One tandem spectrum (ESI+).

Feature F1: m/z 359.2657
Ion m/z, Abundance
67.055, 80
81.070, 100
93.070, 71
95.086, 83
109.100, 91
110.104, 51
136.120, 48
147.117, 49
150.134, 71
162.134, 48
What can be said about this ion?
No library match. No confident formula. Fragments with one fitting formula: 109.100 C8H13+, 95.086 C7H11+, 93.070 C7H9+, 81.070 C6H9+.

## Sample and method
Sample origin: Homo sapiens
MS platform: 6545 Q-TOF LC/MS
Project: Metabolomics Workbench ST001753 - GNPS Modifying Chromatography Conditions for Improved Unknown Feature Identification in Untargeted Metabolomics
Tags: GNPS
Repository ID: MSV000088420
